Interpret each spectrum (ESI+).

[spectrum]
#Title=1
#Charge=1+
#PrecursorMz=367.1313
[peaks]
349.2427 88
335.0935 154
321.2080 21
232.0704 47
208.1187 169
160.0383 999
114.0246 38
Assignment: [M+H]+ of C17H22N2O5S; best candidate, uncertain: COC(=O)C(NC(=O)Cc1ccccc1)C1NC(C(=O)O)C(C)(C)S1. This scan alone may not settle the call. (p = 0.67). Eluted at 142 s.
Ranked candidates for C17H22N2O5S [M+H]+: COC(=O)C(NC(=O)Cc1ccccc1)C1NC(C(=O)O)C(C)(C)S1 (67%); something else (33%)
Annotated peaks: m/z 208.1187 C8H18NO5+ (loss of C9H5NS); m/z 160.0383 C9H6NO2+

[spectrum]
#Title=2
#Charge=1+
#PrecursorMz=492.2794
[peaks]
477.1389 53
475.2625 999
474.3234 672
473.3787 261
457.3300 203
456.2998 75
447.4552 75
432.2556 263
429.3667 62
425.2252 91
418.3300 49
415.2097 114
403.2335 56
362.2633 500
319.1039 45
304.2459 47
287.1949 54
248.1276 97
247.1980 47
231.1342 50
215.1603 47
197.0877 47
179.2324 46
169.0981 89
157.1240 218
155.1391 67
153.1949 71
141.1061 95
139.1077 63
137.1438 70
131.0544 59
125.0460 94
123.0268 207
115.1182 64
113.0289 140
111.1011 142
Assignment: Composition C23H42NO10+; not identified further. This scan alone may not settle the call. Some main peaks are unassigned, so the spectrum may be mixed. Eluted at 143 s.

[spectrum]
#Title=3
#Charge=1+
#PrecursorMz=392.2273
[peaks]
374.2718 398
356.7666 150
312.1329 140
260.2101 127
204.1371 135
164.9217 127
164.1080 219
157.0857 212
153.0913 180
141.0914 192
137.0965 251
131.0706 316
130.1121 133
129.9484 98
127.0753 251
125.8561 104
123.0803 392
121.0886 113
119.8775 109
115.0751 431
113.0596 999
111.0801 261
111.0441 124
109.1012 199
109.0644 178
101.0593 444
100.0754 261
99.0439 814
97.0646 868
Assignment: Ion formula probably C18H34NO8+. (p = 0.64). Eluted at 143 s.
Annotated peaks: m/z 204.1371 C13H18NO+ (loss of C5H16O7); m/z 157.0857 C8H13O3+; m/z 153.0913 C9H13O2+; m/z 141.0914 C8H13O2+; m/z 137.0965 C9H13O+; m/z 131.0706 C6H11O3+; m/z 127.0753 C7H11O2+; m/z 123.0803 C8H11O+; m/z 115.0751 C6H11O2+; m/z 113.0596 C6H9O2+; m/z 111.0801 C7H11O+; m/z 111.0441 C6H7O2+; m/z 109.1012 C8H13+; m/z 109.0644 C7H9O+; m/z 101.0593 C5H9O2+; m/z 99.0439 C5H7O2+; m/z 97.0646 C6H9O+

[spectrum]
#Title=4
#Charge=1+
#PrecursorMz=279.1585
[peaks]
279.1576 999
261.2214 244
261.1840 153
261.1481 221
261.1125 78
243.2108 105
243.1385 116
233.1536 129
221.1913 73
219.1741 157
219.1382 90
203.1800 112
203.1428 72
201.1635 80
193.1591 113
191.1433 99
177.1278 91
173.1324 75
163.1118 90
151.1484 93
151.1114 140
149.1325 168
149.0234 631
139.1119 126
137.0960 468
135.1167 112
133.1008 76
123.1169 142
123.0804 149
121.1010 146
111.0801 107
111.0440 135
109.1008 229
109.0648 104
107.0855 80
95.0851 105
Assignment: Likely formula C16H22O4 ([M+H]+, ion C16H23O4+). Likely class: Benzene and substituted derivatives. (p = 0.81). Eluted at 145 s.
Ranked candidates for C16H22O4 [M+H]+: Dibutyl phthalate, CCCCOC(=O)c1ccccc1C(=O)OCCCC (26%); MEHP, CCCCC(CC)COC(=O)c1ccccc1C(=O)O (9%); Diisobutyl phthalate, CC(C)COC(=O)c1ccccc1C(=O)OCC(C)C (8%); Octyl hydrogen phthalate, CCCCCCCCOC(=O)c1ccccc1C(=O)O (4%); something else (53%)
Annotated peaks: m/z 279.1576 C16H23O4+ precursor; m/z 261.1481 C16H21O3+ (loss of H2O); m/z 243.1385 C16H19O2+ (loss of 2 H2O); m/z 233.1536 C15H21O2+ (loss of CH2O2); m/z 219.1382 C14H19O2+ (loss of C2H4O2); m/z 203.1428 C14H19O+ (loss of C2H4O3); m/z 201.1635 C15H21+ (loss of CH2O4); m/z 193.1591 C13H21O+ (loss of C3H2O3); m/z 191.1433 C13H19O+ (loss of C3H4O3); m/z 177.1278 C12H17O+ (loss of C4H6O3); m/z 173.1324 C13H17+ (loss of C3H6O4); m/z 163.1118 C11H15O+ (loss of C5H8O3); m/z 151.1484 C11H19+ (loss of C5H4O4); m/z 151.1114 C10H15O+ (loss of C6H8O3); m/z 149.1325 C11H17+ (loss of C5H6O4); m/z 149.0234 C8H5O3+ (loss of C8H18O); m/z 139.1119 C9H15O+ (loss of C7H8O3); m/z 137.0960 C9H13O+ (loss of C7H10O3); m/z 135.1167 C10H15+ (loss of C6H8O4); m/z 133.1008 C10H13+ (loss of C6H10O4); m/z 123.1169 C9H15+ (loss of C7H8O4); m/z 123.0804 C8H11O+ (loss of C8H12O3); m/z 121.1010 C9H13+ (loss of C7H10O4); m/z 111.0801 C7H11O+ (loss of C9H12O3); m/z 111.0440 C6H7O2+ (loss of C10H16O2); m/z 109.1008 C8H13+ (loss of C8H10O4); m/z 109.0648 C7H9O+ (loss of C9H14O3); m/z 107.0855 C8H11+ (loss of C8H12O4); m/z 95.0851 C7H11+ (loss of C9H12O4)

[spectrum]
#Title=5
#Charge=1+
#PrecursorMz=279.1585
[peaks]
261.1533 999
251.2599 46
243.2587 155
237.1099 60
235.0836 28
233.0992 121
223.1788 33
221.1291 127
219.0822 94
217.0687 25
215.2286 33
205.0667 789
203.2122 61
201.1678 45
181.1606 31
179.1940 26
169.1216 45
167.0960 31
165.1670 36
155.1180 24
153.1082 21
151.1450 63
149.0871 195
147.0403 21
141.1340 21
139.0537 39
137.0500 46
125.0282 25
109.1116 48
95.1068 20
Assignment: Ion formula probably C16H23O4+. Some main peaks are unassigned, so the spectrum may be mixed. Eluted at 146 s.

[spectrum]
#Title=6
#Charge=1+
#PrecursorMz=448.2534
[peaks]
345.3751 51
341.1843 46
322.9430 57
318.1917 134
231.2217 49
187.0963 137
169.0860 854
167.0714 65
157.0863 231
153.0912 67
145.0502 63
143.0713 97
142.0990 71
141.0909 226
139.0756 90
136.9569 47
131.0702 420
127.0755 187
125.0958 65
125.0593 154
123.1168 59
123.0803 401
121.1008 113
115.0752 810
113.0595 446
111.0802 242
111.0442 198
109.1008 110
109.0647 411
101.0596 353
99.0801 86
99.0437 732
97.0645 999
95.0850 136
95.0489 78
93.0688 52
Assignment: Ion formula probably C21H38NO9+. (p = 0.59). Eluted at 146 s.
Annotated peaks: m/z 318.1917 C15H28NO6+ (loss of C6H10O3); m/z 187.0963 C9H15O4+; m/z 169.0860 C9H13O3+; m/z 157.0863 C8H13O3+; m/z 153.0912 C9H13O2+; m/z 145.0502 C6H9O4+; m/z 141.0909 C8H13O2+; m/z 139.0756 C8H11O2+; m/z 131.0702 C6H11O3+; m/z 127.0755 C7H11O2+; m/z 125.0958 C8H13O+; m/z 125.0593 C7H9O2+; m/z 123.1168 C9H15+; m/z 123.0803 C8H11O+; m/z 121.1008 C9H13+; m/z 115.0752 C6H11O2+; m/z 113.0595 C6H9O2+; m/z 111.0802 C7H11O+; m/z 111.0442 C6H7O2+; m/z 109.1008 C8H13+; m/z 109.0647 C7H9O+; m/z 101.0596 C5H9O2+; m/z 99.0801 C6H11O+; m/z 99.0437 C5H7O2+; m/z 97.0645 C6H9O+; m/z 95.0850 C7H11+; m/z 95.0489 C6H7O+; m/z 93.0688 C7H9+

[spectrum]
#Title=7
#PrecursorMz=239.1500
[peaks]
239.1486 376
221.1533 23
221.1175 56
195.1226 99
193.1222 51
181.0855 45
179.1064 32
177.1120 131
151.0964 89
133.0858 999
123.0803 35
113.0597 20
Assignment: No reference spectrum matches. No confident formula. By mass alone: 151.0964 C6H15O4+, 133.0858 C6H13O3+. Eluted at 147 s.

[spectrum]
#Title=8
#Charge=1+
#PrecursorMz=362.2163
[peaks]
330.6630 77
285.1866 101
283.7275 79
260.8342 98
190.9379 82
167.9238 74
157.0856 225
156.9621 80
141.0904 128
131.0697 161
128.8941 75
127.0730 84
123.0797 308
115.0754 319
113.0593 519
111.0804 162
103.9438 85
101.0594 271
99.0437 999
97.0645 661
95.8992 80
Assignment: Likely formula C17H28O7 ([M+NH4]+, ion C17H32NO7+). (p = 0.78). Eluted at 149 s.
Annotated peaks: m/z 157.0856 C8H13O3+; m/z 141.0904 C8H13O2+; m/z 131.0697 C6H11O3+; m/z 123.0797 C8H11O+; m/z 115.0754 C6H11O2+; m/z 113.0593 C6H9O2+; m/z 111.0804 C7H11O+; m/z 101.0594 C5H9O2+; m/z 99.0437 C5H7O2+; m/z 97.0645 C6H9O+

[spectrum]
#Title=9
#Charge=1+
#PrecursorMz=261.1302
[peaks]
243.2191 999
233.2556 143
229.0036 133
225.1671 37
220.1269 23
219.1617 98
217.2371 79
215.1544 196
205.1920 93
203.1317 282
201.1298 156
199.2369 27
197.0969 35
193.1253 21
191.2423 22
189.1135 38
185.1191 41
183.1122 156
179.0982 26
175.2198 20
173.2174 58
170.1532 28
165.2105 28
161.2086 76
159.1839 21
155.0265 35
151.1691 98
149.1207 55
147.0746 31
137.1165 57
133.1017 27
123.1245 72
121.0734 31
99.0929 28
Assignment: Composition C10H22NaO6+; not identified further. Another ion of the same compound would help confirm this. Some main peaks are unassigned, so the spectrum may be mixed. Eluted at 153 s.

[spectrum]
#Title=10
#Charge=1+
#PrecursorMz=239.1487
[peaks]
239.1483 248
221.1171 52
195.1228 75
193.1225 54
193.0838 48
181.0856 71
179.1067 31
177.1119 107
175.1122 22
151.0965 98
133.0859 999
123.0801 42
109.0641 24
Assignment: [M+H]+ of C10H22O6, probably pentaethylene glycol, OCCOCCOCCOCCOCCO. (p = 0.89). Eluted at 155 s.
Ranked candidates for C10H22O6 [M+H]+: pentaethylene glycol, OCCOCCOCCOCCOCCO (89%); something else (11%)
Annotated peaks: m/z 239.1483 C10H23O6+ precursor; m/z 195.1228 C8H19O5+ (loss of C2H4O); m/z 177.1119 C8H17O4+ (*CCOCCOCCOCCO); m/z 151.0965 C6H15O4+ (*OCCOCCOCCO); m/z 133.0859 C6H13O3+ (*CCOCCOCCO); m/z 123.0801 C8H11O+ (loss of C2H12O5)

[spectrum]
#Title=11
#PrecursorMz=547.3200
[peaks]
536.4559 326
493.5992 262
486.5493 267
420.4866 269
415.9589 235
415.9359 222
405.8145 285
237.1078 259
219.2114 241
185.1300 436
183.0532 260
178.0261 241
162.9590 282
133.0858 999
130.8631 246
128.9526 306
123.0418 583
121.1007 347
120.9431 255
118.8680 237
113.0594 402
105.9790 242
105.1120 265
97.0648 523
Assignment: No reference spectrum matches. No confident formula. By mass alone: 133.0858 C6H13O3+, 121.1007 C9H13+, 113.0594 C6H9O2+, 97.0648 C6H9O+. Eluted at 157 s.

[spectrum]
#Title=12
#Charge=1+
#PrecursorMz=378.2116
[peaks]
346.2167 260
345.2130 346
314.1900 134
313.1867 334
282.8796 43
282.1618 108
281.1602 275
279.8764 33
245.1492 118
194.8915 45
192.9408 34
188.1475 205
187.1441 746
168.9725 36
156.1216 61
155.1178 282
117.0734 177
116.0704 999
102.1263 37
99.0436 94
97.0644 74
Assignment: Ion formula probably C17H32NO8+. Another ion of the same compound would help confirm this. Eluted at 159 s.

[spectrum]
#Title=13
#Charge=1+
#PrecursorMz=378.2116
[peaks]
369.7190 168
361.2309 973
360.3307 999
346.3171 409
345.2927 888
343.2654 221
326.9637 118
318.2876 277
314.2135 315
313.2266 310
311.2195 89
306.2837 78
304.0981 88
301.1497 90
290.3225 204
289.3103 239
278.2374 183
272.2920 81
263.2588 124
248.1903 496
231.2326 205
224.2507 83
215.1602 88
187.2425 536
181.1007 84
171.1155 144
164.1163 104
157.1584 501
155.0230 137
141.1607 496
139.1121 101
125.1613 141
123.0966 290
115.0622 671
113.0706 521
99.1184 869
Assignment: Ion formula probably C17H32NO8+. Another ion of the same compound would help confirm this. Eluted at 160 s.

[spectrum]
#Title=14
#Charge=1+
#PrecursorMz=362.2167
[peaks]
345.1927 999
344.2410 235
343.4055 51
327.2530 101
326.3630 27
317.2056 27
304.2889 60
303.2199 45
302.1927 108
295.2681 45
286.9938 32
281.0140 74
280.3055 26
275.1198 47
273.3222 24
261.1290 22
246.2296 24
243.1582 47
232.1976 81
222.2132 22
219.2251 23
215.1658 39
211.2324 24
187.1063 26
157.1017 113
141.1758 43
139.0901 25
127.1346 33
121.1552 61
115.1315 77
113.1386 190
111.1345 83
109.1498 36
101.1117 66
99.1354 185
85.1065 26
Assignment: Composition C17H32NO7+; not identified further. This scan alone may not settle the call. Eluted at 160 s.

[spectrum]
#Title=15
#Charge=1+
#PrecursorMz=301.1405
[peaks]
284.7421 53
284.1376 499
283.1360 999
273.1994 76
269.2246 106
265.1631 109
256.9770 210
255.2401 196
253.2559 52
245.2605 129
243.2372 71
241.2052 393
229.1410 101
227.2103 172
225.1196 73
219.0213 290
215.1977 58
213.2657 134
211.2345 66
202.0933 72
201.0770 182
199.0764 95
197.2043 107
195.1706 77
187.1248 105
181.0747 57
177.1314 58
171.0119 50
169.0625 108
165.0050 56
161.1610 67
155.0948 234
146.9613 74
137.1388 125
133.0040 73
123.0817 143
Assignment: Ion formula probably C16H22NaO4+. Eluted at 161 s.

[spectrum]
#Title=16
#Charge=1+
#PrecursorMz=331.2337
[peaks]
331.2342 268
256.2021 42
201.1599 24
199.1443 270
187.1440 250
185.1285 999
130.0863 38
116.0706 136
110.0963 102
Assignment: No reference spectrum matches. Tentative formulas, best first: C15H31N4O4+ 0.16. By mass alone: 116.0706 C5H10NO2+, 110.0963 C7H12N+. Eluted at 163 s.

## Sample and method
Source: Homo sapiens
Instrument: LTQ Orbitrap Velos
Run details: extract: chloroform/methanol lipid phase (MPLEx); treatment: Ebola virus infection; method: lipidomics LC-MS/MS positive mode, LTQ Orbitrap Velos; time: 48 h; material: hepatocarcinoma cell line cells
Study: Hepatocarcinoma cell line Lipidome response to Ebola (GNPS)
Tags: omics, lipidomics, Ebola
